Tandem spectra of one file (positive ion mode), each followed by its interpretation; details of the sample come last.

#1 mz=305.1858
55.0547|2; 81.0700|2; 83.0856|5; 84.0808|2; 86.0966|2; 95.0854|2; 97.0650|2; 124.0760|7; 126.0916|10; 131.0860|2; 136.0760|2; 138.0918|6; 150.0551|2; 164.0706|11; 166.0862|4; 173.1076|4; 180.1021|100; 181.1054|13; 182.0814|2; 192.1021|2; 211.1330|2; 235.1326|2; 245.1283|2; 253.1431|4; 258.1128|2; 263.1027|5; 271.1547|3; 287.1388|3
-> Composition C17H25N2O3+; not identified further. A better scan would help confirm this. Confidence 0.95. RT = 180 s.
Annotated peaks: 83.0856 C6H11+; 124.0760 C7H10NO+; 126.0916 C7H12NO+; 138.0918 C8H12NO+; 164.0706 C9H10NO2+; 166.0862 C9H12NO2+; 180.1021 C10H14NO2+

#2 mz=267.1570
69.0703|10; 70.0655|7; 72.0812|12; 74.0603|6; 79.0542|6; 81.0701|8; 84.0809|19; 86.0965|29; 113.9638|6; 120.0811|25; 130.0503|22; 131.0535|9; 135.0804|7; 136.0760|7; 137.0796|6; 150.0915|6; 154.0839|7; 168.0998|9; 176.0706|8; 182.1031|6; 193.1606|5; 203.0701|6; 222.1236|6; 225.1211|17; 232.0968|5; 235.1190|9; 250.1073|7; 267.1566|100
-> Fragments with one fitting formula: 120.0811 C8H10N+, 86.0965 C5H12N+, 84.0809 C5H10N+, 81.0701 C6H9+, 74.0603 C3H8NO+, 72.0812 C4H10N+, 70.0655 C4H8N+, 69.0703 C5H9+. Often a marker: 120.0811 (phenylalanine immonium), 86.0965 (leucine or isoleucine immonium), 84.0809 (lysine or pipecolate immonium); isomers are possible. RT = 126 s

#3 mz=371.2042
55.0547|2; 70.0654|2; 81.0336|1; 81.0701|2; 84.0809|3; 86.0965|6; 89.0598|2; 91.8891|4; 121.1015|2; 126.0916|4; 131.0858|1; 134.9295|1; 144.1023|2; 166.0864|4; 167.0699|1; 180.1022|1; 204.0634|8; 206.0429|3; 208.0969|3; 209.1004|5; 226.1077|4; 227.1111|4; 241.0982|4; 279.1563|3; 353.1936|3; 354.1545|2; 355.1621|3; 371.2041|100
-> Losses from the precursor: H2O to 353.1936. Fragments with one fitting formula: 144.1023 C7H14NO2+, 131.0858 C10H11+, 126.0916 C7H12NO+, 121.1015 C9H13+, 89.0598 C4H9O2+, 86.0965 C5H12N+, 84.0809 C5H10N+, 81.0701 C6H9+, 81.0336 C5H5O+, 70.0654 C4H8N+, 55.0547 C4H7+. Often a marker: 89.0598 (polyethylene glycol unit), 86.0965 (leucine or isoleucine immonium), 84.0809 (lysine or pipecolate immonium); isomers are possible. RT = 187 s

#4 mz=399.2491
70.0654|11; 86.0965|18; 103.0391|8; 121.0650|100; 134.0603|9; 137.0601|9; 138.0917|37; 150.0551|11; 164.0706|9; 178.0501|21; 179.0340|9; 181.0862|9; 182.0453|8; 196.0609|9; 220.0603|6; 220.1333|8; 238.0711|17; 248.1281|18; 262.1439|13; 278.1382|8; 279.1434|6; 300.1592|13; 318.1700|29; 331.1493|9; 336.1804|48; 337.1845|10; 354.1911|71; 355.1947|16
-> Likely formula C20H31NO6 ([M+NH4]+, ion C20H35N2O6+). Confidence 0.75. RT = 139 s.
Annotated peaks: 70.0654 C4H8N+; 86.0965 C5H12N+; 103.0391 C4H7O3+; 121.0650 C8H9O+; 134.0603 C8H8NO+; 137.0601 C8H9O2+; 138.0917 C8H12NO+; 150.0551 C8H8NO2+; 164.0706 C9H10NO2+; 178.0501 C9H8NO3+; 179.0340 C9H7O4+; 181.0862 C10H13O3+; 182.0453 C8H8NO4+; 196.0609 C9H10NO4+; 220.1333 C13H18NO2+; 300.1592 C18H22NO3+; 318.1700 C18H24NO4+; 336.1804 C18H26NO5+; 354.1911 C18H28NO6+

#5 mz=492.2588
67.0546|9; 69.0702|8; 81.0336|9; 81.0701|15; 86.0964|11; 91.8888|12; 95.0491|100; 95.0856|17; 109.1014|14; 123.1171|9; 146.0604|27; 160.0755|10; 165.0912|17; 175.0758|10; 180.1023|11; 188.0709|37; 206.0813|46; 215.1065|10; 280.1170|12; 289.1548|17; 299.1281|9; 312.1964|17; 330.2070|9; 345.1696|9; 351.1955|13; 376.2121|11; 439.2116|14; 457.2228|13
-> Tentative composition C26H38NO8+. Confidence 0.83. RT = 223 s.
Annotated peaks: 67.0546 C5H7+; 69.0702 C5H9+; 81.0336 C5H5O+; 81.0701 C6H9+; 86.0964 C5H12N+; 95.0491 C6H7O+; 95.0856 C7H11+; 109.1014 C8H13+; 123.1171 C9H15+; 146.0604 C9H8NO+; 160.0755 C10H10NO+; 165.0912 C10H13O2+; 175.0758 C11H11O2+; 180.1023 C10H14NO2+; 188.0709 C11H10NO2+; 206.0813 C11H12NO3+; 215.1065 C14H15O2+; 299.1281 C18H19O4+; 312.1964 C20H26NO2+; 330.2070 C20H28NO3+; 345.1696 C20H25O5+; 351.1955 C23H27O3+; 376.2121 C21H30NO5+; 439.2116 C26H31O6+; 457.2228 C26H33O7+

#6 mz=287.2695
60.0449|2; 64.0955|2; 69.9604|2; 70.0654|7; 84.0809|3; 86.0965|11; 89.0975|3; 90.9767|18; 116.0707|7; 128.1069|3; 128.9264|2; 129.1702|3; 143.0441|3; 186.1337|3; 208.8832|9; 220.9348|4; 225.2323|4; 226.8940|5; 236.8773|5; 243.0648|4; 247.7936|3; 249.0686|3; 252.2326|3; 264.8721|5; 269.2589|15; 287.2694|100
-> Tentative composition C16H35N2O2+. RT = 100 s

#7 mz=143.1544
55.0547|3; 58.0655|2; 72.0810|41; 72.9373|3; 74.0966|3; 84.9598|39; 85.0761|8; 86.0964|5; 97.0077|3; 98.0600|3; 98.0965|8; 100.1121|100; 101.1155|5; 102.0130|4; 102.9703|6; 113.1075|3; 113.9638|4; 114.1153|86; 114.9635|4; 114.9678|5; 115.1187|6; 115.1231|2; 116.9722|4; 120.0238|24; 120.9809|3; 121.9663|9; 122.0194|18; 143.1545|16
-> Likely formula C8H18N2 ([M+H]+, ion C8H19N2+). Confidence 0.82. RT = 3 s.
Annotated peaks: 72.0810 C4H10N+; 85.0761 C4H9N2+; 86.0964 C5H12N+; 98.0965 C6H12N+; 100.1121 C6H14N+; 143.1545 precursor

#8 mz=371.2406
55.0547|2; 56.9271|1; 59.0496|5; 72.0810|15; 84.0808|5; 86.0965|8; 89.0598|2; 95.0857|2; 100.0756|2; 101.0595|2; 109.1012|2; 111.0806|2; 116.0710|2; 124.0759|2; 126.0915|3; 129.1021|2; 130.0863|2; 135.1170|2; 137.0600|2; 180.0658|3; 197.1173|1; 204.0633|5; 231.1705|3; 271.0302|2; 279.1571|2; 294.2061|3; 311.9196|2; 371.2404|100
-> Fragments with one fitting formula: 137.0600 C8H9O2+, 135.1170 C10H15+, 130.0863 C6H12NO2+, 129.1021 C6H13N2O+, 126.0915 C7H12NO+, 124.0759 C7H10NO+, 116.0710 C5H10NO2+, 111.0806 C7H11O+, 109.1012 C8H13+, 101.0595 C5H9O2+, 100.0756 C5H10NO+, 95.0857 C7H11+, 89.0598 C4H9O2+, 86.0965 C5H12N+, 84.0808 C5H10N+, 72.0810 C4H10N+, 59.0496 C3H7O+, 55.0547 C4H7+. Often a marker: 86.0965 (leucine or isoleucine immonium), 84.0808 (lysine or pipecolate immonium); isomers are possible. RT = 191 s

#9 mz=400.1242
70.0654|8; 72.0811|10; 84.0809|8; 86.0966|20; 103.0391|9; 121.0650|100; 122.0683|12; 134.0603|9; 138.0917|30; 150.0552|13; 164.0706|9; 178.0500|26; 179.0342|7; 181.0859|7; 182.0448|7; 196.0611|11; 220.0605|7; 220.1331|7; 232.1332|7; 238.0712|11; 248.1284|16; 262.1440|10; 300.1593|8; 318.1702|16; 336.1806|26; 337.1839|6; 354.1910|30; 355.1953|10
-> Tentative composition C17H22NO10+. Confidence 0.80. RT = 138 s.
Annotated peaks: 70.0654 C4H8N+; 72.0811 C4H10N+; 84.0809 C5H10N+; 86.0966 C5H12N+; 103.0391 C4H7O3+; 121.0650 C8H9O+; 134.0603 C8H8NO+; 138.0917 C8H12NO+; 150.0552 C8H8NO2+; 164.0706 C9H10NO2+; 178.0500 C9H8NO3+; 179.0342 C9H7O4+; 181.0859 C10H13O3+; 182.0448 C8H8NO4+; 196.0611 C9H10NO4+; 220.0605 C11H10NO4+; 220.1331 C13H18NO2+; 232.1332 C14H18NO2+; 238.0712 C11H12NO5+; 248.1284 C14H18NO3+
Ranked candidates: CC(=O)OCC(OC(C)=O)C(OC(C)=O)C1OC(C(=O)O)=CC2OC(C)=NC21 as [M+H]+: 0.18; CC(=O)NC1C(O)C=C(C(=O)O)OC1C(OC(C)=O)C(COC(C)=O)OC(C)=O as [M+H-H2O]+: 0.05; C#CCNC(=O)C1OC(OC(C)=O)C(OC(C)=O)C(OC(C)=O)C1OC(C)=O as [M+H]+: 0.03; other: 0.74

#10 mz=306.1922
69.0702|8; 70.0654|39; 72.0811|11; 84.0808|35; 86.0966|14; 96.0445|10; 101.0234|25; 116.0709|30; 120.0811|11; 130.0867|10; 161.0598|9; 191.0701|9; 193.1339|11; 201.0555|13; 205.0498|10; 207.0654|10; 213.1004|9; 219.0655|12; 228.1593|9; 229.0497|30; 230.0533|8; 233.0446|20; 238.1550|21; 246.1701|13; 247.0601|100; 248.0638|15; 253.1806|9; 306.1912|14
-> Fragments with one fitting formula: 130.0867 C6H12NO2+, 116.0709 C5H10NO2+, 101.0234 C4H5O3+, 96.0445 C5H6NO+, 86.0966 C5H12N+, 84.0808 C5H10N+, 72.0811 C4H10N+, 70.0654 C4H8N+, 69.0702 C5H9+. Often a marker: 84.0808 (lysine or pipecolate immonium), 70.0654 (proline immonium); isomers are possible. RT = 137 s

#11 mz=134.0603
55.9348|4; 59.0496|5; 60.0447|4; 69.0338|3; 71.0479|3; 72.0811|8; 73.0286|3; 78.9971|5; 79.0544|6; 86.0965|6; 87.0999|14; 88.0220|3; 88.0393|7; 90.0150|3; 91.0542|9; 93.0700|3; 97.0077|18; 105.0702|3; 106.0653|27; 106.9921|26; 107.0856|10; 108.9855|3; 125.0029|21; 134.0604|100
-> Composition C8H8NO+; not identified further. May be an in-source fragment. RT = 94 s

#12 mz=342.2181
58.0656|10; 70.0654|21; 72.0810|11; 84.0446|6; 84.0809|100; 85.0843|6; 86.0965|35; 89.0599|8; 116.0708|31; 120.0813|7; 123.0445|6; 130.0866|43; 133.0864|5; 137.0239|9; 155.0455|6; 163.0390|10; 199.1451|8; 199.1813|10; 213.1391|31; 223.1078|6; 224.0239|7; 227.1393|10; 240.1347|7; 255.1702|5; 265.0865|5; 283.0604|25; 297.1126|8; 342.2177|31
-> Candidate ion formulas, none certain: C20H28N3O2+ (score 0.24, explains 66%). Fragments with one fitting formula: 133.0864 C6H13O3+, 130.0866 C6H12NO2+, 123.0445 C7H7O2+, 120.0813 C8H10N+, 116.0708 C5H10NO2+, 89.0599 C4H9O2+, 86.0965 C5H12N+, 84.0809 C5H10N+, 84.0446 C4H6NO+, 72.0810 C4H10N+, 70.0654 C4H8N+, 58.0656 C3H8N+. Often a marker: 86.0965 (leucine or isoleucine immonium), 84.0809 (lysine or pipecolate immonium), 70.0654 (proline immonium); isomers are possible. RT = 147 s

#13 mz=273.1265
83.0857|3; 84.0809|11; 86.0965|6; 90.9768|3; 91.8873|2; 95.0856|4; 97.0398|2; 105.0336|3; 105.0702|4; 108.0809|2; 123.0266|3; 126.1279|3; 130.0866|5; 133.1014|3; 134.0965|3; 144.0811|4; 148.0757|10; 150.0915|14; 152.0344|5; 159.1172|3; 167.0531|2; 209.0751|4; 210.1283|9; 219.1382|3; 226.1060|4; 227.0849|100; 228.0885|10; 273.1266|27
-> Likely CCOC(=O)CCCCC1SCC2NC(=O)NC21 (C12H20N2O3S, [M+H]+). Confidence 0.70. RT = 198 s.
Annotated peaks: 84.0809 C5H10N+; 86.0965 C5H12N+; 95.0856 C7H11+; 105.0702 C8H9+; 130.0866 C6H12NO2+; 144.0811 C10H10N+; 148.0757 C9H10NO+; 150.0915 C9H12NO+; 152.0344 C7H6NO3+; 227.0849 C10H15N2O2S+; 273.1266 precursor
Ranked candidates for C12H20N2O3S [M+H]+: CCOC(=O)CCCCC1SCC2NC(=O)NC21: 0.70; other: 0.30

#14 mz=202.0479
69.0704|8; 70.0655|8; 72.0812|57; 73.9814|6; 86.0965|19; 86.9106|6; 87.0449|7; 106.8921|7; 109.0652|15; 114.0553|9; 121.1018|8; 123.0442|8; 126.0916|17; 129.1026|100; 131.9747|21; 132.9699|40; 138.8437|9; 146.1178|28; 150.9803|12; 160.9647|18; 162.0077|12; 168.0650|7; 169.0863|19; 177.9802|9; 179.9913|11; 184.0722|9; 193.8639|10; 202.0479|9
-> Tentative composition C9H9NNaO3+. Another ion of the same compound would help confirm this. Much of the strong signal is not assigned to this ion. RT = 103 s

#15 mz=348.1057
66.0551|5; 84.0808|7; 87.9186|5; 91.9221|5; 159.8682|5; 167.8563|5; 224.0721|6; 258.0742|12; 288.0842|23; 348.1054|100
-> Candidate ion formulas, none certain: C10H23NO10P+ (score 0.21, explains 44%). Losses from the precursor: C2H4O2 to 288.0842. Fragments with one fitting formula: 84.0808 C5H10N+. Often a marker: 84.0808 (lysine or pipecolate immonium); isomers are possible. RT = 96 s
